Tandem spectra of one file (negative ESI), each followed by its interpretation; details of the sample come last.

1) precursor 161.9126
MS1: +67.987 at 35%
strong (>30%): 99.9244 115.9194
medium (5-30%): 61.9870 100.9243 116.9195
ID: Likely inorganic or metal-containing ion. (p = 0.80). Eluted at 11.7 min. Energy setting: 60.

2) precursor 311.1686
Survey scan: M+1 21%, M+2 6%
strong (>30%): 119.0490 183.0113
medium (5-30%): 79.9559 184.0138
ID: The ion is C17H27O3S-. A better scan would help confirm this. Eluted at 11.7 min. Energy setting: 60.

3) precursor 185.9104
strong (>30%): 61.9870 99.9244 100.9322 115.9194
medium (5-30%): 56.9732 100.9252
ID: Likely inorganic or metal-containing ion. (p = 0.80). Eluted at 11.7 min. Energy setting: 60.

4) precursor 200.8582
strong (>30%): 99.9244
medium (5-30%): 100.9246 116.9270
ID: Likely inorganic or metal-containing ion. (p = 0.80). Eluted at 11.8 min. Energy setting: 60.

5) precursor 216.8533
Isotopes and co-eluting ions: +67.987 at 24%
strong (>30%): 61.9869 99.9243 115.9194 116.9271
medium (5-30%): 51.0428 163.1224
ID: Likely inorganic or metal-containing ion. (p = 0.80). Eluted at 11.8 min. Energy setting: 60.

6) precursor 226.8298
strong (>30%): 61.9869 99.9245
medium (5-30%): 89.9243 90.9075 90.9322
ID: Likely inorganic or metal-containing ion. (p = 0.80). Eluted at 11.8 min. Energy setting: 60.

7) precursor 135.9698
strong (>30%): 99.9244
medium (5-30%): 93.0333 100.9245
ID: Likely inorganic or metal-containing ion. (p = 0.80). Eluted at 11.8 min. Energy setting: 60.

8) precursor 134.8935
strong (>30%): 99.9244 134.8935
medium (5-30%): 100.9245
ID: Likely inorganic or metal-containing ion. A better scan would help confirm this. (p = 0.78). Eluted at 11.9 min. Energy setting: 60.

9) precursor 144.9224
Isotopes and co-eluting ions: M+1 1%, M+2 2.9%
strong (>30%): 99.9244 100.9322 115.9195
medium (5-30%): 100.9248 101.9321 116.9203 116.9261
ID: Likely inorganic or metal-containing ion. (p = 0.80). Eluted at 11.9 min. Energy setting: 60.

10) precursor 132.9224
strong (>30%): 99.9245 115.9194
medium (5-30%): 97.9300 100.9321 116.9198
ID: Likely inorganic or metal-containing ion. (p = 0.80). Eluted at 11.9 min. Energy setting: 60.

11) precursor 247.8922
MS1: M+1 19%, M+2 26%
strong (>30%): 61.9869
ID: Likely inorganic or metal-containing ion. (p = 0.80). Eluted at 11.9 min. Energy setting: 60.

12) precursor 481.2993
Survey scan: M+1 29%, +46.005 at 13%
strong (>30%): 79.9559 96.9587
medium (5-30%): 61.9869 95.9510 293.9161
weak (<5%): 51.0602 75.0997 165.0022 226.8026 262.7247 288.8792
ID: Ion formula probably C27H45O5S-. Eluted at 11.9 min. Energy setting: 60.

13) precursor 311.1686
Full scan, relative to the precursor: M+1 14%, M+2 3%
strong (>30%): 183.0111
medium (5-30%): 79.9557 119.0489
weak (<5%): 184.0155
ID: The ion is C17H27O3S-. A better scan would help confirm this. Eluted at 12.0 min. Energy setting: 60.

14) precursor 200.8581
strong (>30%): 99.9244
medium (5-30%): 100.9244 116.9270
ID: Likely inorganic or metal-containing ion. (p = 0.80). Eluted at 12.0 min. Energy setting: 60.

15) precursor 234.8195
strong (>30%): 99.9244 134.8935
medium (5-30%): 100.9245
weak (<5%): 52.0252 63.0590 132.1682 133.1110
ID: Likely inorganic or metal-containing ion. (p = 0.80). Eluted at 12.0 min. Energy setting: 60.

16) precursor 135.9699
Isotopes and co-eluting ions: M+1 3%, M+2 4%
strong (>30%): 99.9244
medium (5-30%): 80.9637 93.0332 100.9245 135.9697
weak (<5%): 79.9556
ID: Likely inorganic or metal-containing ion. (p = 0.80). Eluted at 12.0 min. Energy setting: 60.

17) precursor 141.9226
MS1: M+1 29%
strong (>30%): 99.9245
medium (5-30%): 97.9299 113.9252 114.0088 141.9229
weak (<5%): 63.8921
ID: Likely inorganic or metal-containing ion. (p = 0.80). Eluted at 12.0 min. Energy setting: 60.

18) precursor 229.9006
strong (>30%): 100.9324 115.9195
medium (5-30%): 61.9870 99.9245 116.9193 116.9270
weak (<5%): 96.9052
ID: Likely inorganic or metal-containing ion. (p = 0.80). Eluted at 12.0 min. Energy setting: 60.

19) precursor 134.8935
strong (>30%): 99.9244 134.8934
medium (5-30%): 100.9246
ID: Likely inorganic or metal-containing ion. A better scan would help confirm this. (p = 0.78). Eluted at 12.1 min. Energy setting: 60.

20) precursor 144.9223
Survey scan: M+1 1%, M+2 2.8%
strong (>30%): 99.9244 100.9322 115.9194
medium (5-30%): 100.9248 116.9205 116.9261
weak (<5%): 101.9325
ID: Likely inorganic or metal-containing ion. (p = 0.80). Eluted at 12.1 min. Energy setting: 60.

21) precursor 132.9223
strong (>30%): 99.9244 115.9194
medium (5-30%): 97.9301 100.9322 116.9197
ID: Likely inorganic or metal-containing ion. (p = 0.80). Eluted at 12.1 min. Energy setting: 60.

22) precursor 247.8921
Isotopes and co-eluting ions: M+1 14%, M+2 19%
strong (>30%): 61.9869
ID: Likely inorganic or metal-containing ion. A better scan would help confirm this. (p = 0.78). Eluted at 12.1 min. Energy setting: 60.

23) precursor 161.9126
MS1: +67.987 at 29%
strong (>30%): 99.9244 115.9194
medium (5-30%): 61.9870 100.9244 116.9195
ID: Likely inorganic or metal-containing ion. (p = 0.80). Eluted at 12.1 min. Energy setting: 60.

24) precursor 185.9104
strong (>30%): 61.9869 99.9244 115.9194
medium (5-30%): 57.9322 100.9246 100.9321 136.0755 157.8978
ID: Likely inorganic or metal-containing ion. (p = 0.80). Eluted at 12.2 min. Energy setting: 60.

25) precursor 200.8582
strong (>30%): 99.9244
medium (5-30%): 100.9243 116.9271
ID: Likely inorganic or metal-containing ion. (p = 0.80). Eluted at 12.2 min. Energy setting: 60.

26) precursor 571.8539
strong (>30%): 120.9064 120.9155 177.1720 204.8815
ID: Likely inorganic or metal-containing ion. (p = 0.65). Eluted at 12.2 min. Energy setting: 60.

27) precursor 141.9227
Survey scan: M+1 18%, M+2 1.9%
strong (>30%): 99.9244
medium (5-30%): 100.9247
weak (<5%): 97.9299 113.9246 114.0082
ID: Likely inorganic or metal-containing ion. (p = 0.80). Eluted at 12.2 min. Energy setting: 60.

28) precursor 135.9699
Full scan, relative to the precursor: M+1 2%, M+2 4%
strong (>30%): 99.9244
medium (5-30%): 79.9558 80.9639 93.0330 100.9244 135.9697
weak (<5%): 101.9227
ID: Likely inorganic or metal-containing ion. (p = 0.80). Eluted at 12.2 min. Energy setting: 60.

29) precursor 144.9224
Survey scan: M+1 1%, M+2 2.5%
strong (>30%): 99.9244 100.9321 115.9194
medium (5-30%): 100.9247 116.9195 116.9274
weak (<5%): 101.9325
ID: Likely inorganic or metal-containing ion. (p = 0.80). Eluted at 12.3 min. Energy setting: 60.

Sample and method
Mass spectrometer: Thermo Q Exactive Orbitrap
Preparation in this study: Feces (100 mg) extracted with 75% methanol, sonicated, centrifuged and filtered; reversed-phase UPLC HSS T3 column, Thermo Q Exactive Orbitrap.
Run type: pooled QC
Sample metadata: duration: 2 weeks; chromatography: Reversed phase; ACQUITY UPLC HSS T3 (100 x 2.1mm, 1.8um); material: Feces
Project: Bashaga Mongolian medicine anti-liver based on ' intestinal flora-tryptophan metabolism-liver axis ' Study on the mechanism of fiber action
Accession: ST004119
